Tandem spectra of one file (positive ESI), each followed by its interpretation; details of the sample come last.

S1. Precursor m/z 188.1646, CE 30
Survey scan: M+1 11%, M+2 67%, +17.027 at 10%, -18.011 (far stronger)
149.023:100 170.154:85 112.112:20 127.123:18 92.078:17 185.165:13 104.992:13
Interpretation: Composition C10H22NO2+; not identified further. Much of the strong signal is not assigned to this ion. Elutes at 378 s.

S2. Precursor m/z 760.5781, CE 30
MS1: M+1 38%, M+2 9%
89.060:100[C4H9O2+] 133.086:56[C6H13O3+] 658.210:24 92.076:23 334.849:22 124.102:19 59.994:19 120.038:18 55.951:17
Interpretation: Ion C38H82NO13+, likely [M+NH4]+ of C38H78O13; structure open. Elutes at 380 s.
Candidates for C38H78O13 [M+NH4]+, with the chance of each: CCCCCCCCCCCCCCOCCOCCOCCOCCOCCOCCOCCOCCOCCOCCOCCOCCO (0.20); CCCCCCCCOCCOCCOCCOCCOCCOCCOCCOCCOCCOCCOCCOCCOCCCCCC (0.05); CCCCCCCOCCOCCOCCOCCOCCOCCOCCOCCOCCOCCOCCOCCOCCCCCCC (0.05); CCCCCCCCCCOCCOCCOCCOCCOCCOCCOCCOCCOCCOCCOCCOCCOCCCC (0.04); none of these (0.66)

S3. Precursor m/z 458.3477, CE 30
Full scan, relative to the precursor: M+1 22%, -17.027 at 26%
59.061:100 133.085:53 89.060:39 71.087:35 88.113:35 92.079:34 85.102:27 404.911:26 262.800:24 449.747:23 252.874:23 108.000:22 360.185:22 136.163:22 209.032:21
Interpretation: Best ion formula, uncertain: C25H48NO6+. Much of the strong signal is not assigned to this ion. Elutes at 380 s.

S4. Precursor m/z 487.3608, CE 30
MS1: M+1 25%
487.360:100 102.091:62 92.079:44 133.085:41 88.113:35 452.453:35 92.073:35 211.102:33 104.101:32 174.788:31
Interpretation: Composition C25H52NaO7+; not identified further. This ion alone may not settle the call. Much of the strong signal is not assigned to this ion. Elutes at 380 s.

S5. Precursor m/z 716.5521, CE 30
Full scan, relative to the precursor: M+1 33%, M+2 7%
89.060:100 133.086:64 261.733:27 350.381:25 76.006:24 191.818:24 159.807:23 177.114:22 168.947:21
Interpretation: Ion C36H78NO12+, likely [M+NH4]+ of C36H74O12; structure open. Elutes at 382 s.

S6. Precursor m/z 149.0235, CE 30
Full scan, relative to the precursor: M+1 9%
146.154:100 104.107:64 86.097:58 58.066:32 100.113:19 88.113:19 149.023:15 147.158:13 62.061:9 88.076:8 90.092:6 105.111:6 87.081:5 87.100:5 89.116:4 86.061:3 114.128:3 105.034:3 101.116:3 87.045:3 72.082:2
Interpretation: No formula scored well. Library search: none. Elutes at 384 s.

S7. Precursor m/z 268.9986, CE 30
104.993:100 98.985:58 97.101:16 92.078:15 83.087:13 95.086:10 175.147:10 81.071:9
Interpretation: Probably not a sample metabolite as such: salt cluster ion, C6H9O6Na4+. The spectrum may be mixed. Elutes at 384 s.

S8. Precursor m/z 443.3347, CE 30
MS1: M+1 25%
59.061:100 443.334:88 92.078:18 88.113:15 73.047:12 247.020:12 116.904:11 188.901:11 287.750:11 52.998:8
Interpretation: Composition C23H48NaO6+; not identified further. This ion alone may not settle the call. Much of the strong signal is not assigned to this ion. Elutes at 385 s.

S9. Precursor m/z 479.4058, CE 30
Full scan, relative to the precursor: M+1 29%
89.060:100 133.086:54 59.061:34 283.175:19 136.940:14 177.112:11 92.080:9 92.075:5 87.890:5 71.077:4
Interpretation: Low-mass fragments fit 133.086 C6H13O3+, 89.060 C4H9O2+. Often a marker: 133.086 (polyethylene glycol unit), 89.060 (polyethylene glycol unit); isomers are possible. No formula scored well. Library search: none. Elutes at 385 s.

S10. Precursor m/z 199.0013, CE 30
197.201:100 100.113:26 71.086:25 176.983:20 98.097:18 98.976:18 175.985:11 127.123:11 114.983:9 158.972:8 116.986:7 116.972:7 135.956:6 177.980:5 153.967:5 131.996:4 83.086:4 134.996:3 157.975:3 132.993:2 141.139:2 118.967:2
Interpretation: No formula scored well. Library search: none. The spectrum may be mixed. Elutes at 386 s.

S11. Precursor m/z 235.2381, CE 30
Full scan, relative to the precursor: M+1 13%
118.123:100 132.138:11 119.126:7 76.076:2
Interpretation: Possibly a dimer of the ion at 118.123. Low-mass fragments fit 132.138 C7H18NO+, 118.123 C6H16NO+. No formula scored well. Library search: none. Elutes at 387 s.

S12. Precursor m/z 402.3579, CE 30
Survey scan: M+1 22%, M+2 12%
283.264:100[C18H35O2+ (loss of C5H13NO2)] 284.266:27 402.355:18[precursor] 59.061:17 117.027:15
Interpretation: Best ion formula, uncertain: C23H48NO4+. A better scan would help confirm this. Elutes at 387 s.
Candidates, with the chance of each: CCCCCCCCCCCCCCCC(=O)OCCN(C)CCOCCO as [M+H]+ (in silico) (0.06); 2-hexadecanoyloxyethyl-bis(2-hydroxyethyl)-methylazanium, CCCCCCCCCCCCCCCC(=O)OCC[N+](C)(CCO)CCO as [M]+ (0.05); 12-(oxan-2-yloxy)octadecanoic acid, CCCCCCC(CCCCCCCCCCC(=O)O)OC1CCCCO1 as [M+NH4]+ (0.03); none of these (0.86)

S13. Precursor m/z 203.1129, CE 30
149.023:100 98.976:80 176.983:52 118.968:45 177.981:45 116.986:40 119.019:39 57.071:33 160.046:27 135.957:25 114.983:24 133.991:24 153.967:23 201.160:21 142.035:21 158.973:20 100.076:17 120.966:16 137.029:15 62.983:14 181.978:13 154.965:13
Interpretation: Low-mass fragments fit 100.076 C5H10NO+. No formula scored well. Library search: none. The spectrum may be mixed. Elutes at 387 s.

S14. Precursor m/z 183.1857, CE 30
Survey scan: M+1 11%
183.186:100[precursor] 71.086:22[C5H11+ (loss of C6H12N2)] 100.113:20[C6H14N+ (loss of C5H9N)] 86.097:19[C5H12N+ (loss of C6H11N)] 98.976:7 84.081:6[C5H10N+ (loss of C6H13N)] 124.112:5[C8H14N+ (loss of C3H9N)] 98.097:4[C6H12N+ (loss of C5H11N)] 113.108:4[C6H13N2+ (loss of C5H10)] 116.986:4 181.169:4 125.107:3[C7H13N2+ (loss of C4H10)] 119.019:3 57.071:2[C4H9+ (loss of C7H14N2)] 69.071:2[C5H9+ (loss of C6H14N2)] 58.066:2[C3H8N+ (loss of C8H15N)] 72.082:2[C4H10N+ (loss of C7H13N)] 98.984:2 83.086:2[C6H11+ (loss of C5H12N2)] 116.972:2 99.092:1[C5H11N2+ (loss of C6H12)] 101.009:1
Interpretation: Ion C11H23N2+, likely [M+H]+ of C11H22N2; structure open. Elutes at 389 s.

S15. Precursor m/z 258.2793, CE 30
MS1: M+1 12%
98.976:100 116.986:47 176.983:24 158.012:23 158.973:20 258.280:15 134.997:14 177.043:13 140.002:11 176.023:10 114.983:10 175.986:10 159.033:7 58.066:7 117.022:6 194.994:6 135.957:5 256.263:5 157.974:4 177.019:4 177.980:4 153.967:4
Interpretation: Best ion formula, uncertain: C16H36NO+. May be an in-source fragment. Much of the strong signal is not assigned to this ion. Elutes at 389 s.

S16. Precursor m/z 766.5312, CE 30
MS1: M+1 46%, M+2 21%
89.060:100[C4H9O2+] 71.086:47[C5H11+] 723.784:42 194.987:38 133.087:36[C6H13O3+] 295.264:35[C19H35O2+] 140.883:32 203.047:30
Interpretation: Best ion formula, uncertain: C39H76NO13+. Elutes at 391 s.
Candidates for C39H72O13 [M+NH4]+, with the chance of each: CCCCCCCCCc1ccc(OCCOCCOCCOCCOCCOCCOCCOCCOCCOCCOCCOCCO)cc1 (0.20); none of these (0.80)

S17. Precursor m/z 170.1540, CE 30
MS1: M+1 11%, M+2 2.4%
170.154:100[precursor] 141.127:63[C9H17O+ (loss of CH3N)] 111.092:60 71.086:60[C5H11+ (loss of C5H9NO)] 86.097:60[C5H12N+ (loss of C5H8O)] 123.117:55[C9H15+ (loss of CH5NO)] 100.113:52[C6H14N+ (loss of C4H6O)] 72.082:51[C4H10N+ (loss of C6H10O)] 83.086:26[C6H11+ (loss of C4H9NO)] 110.097:19[C7H12N+ (loss of C3H8O)] 84.081:15[C5H10N+ (loss of C5H10O)] 70.066:15[C4H8N+ (loss of C6H12O)] 89.072:15 72.045:12[C3H6NO+ (loss of C7H14)] 167.154:9 112.113:9[C7H14N+ (loss of C3H6O)] 98.097:8[C6H12N+ (loss of C4H8O)] 57.071:8[C4H9+ (loss of C6H11NO)] 55.055:8[C4H7+ (loss of C6H13NO)] 124.121:7 99.092:6 112.095:6
Interpretation: Ion C10H20NO+, likely [M+H]+ of C10H19NO; structure open. Elutes at 391 s.

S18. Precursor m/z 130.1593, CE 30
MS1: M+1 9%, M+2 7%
90.092:100 86.097:96[C5H12N+ (loss of C3H8)] 72.082:64[C4H10N+ (loss of C4H10)] 58.066:26[C3H8N+ (loss of C5H12)] 127.123:16 100.112:11[C6H14N+ (loss of C2H6)] 88.113:11[C5H14N+ (loss of C3H6)] 115.136:10 114.128:8[C7H16N+ (loss of CH4)] 130.159:6[precursor] 70.066:5 56.050:4 128.127:4 73.089:3
Interpretation: Composition C8H20N+; not identified further. Elutes at 391 s.
Candidates for C8H20N [M]+, with the chance of each: diethyl-methyl-propylazanium, CCC[N+](C)(CC)CC (0.06); Tetraethylammonium, CC[N+](CC)(CC)CC (0.04); none of these (0.90)

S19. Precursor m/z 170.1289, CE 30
111.092:100[C6H11N2+ (loss of C2H5NO)] 86.097:97[C5H12N+ (loss of C3H4N2O)] 141.127:95 72.082:91[C4H10N+ (loss of C4H6N2O)] 71.086:90[C5H11+ (loss of C3H5N3O)] 123.117:82 100.113:79[C6H14N+ (loss of C2H2N2O)] 83.086:30[C6H11+ (loss of C2H5N3O)] 84.081:27[C5H10N+ (loss of C3H6N2O)] 110.097:26[C7H12N+ (loss of CH4N2O)] 70.066:23[C4H8N+ (loss of C4H8N2O)] 72.045:22[C3H6NO+ (loss of C5H10N2)] 89.072:21[C3H9N2O+ (loss of C5H7N)] 55.055:18[C4H7+ (loss of C4H9N3O)] 112.112:15[C7H14N+ (loss of CH2N2O)] 142.131:13 98.097:12[C6H12N+ (loss of C2H4N2O)] 167.154:11 57.071:10[C4H9+ (loss of C4H7N3O)] 99.092:10[C5H11N2+ (loss of C3H5NO)] 170.129:9[precursor] 132.139:8
Interpretation: Best ion formula, uncertain: C8H16N3O+. The spectrum may be mixed. Elutes at 391 s.

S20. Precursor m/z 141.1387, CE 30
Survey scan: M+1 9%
141.139:100[precursor] 58.066:49[C3H8N+ (loss of C5H9N)] 102.128:22[C6H16N+ (loss of C2HN)] 72.082:19[C4H10N+ (loss of C4H7N)] 84.081:12[C5H10N+ (loss of C3H7N)] 56.050:8[C3H6N+ (loss of C5H11N)] 139.123:6 57.071:4[C4H9+ (loss of C4H8N2)] 70.066:4[C4H8N+ (loss of C4H9N)] 60.082:3[C3H10N+ (loss of C5H7N)] 86.097:2[C5H12N+ (loss of C3H5N)] 102.092:2 59.069:2 83.050:2 124.112:1 55.055:1 116.972:1 67.055:1 83.086:1
Interpretation: Ion C8H17N2+, likely [M+H]+ of C8H16N2; structure open. Elutes at 392 s.

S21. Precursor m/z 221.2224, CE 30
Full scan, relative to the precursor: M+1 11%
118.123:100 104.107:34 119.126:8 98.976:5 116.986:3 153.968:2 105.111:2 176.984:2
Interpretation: Low-mass fragments fit 118.123 C6H16NO+, 104.107 C5H14NO+. Often a marker: 104.107 (choline); isomers are possible. No formula scored well. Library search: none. Elutes at 392 s.

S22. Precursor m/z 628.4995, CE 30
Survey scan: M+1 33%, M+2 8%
89.060:100[C4H9O2+] 133.086:56[C6H13O3+] 177.112:13 136.940:11 353.978:6 59.061:6 445.105:6 290.018:5 128.952:5 63.009:5 51.055:5
Interpretation: Ion C32H70NO10+, likely [M+NH4]+ of C32H66O10; structure open. A better scan would help confirm this. Elutes at 393 s.
Candidates for C32H66O10 [M+NH4]+, with the chance of each: CCCCCCCCCCCCCCOCCOCCOCCOCCOCCOCCOCCOCCOCCO (0.30); CCCCCCCOCCOCCOCCOCCOCCOCCOCCOCCOCCOCCCCCCC (0.04); CCCCCCCCOCCOCCOCCOCCOCCOCCOCCOCCOCCOCCCCCC (0.03); none of these (0.63)

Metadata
Species: Homo sapiens
Acquired on: Thermo Q Exactive Orbitrap
Study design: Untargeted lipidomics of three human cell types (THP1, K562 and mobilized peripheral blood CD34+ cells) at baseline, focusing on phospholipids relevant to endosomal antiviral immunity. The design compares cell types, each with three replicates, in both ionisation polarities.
Genotype: IFITM3 overexpression
Material: cultured cells
Strain: K562
Sample metadata: group: K562 Oe-IFITM3; chromatography: Reversed phase; ACQUITY UPLC HSS T3 (150 x 2.1mm,1.8um)
Data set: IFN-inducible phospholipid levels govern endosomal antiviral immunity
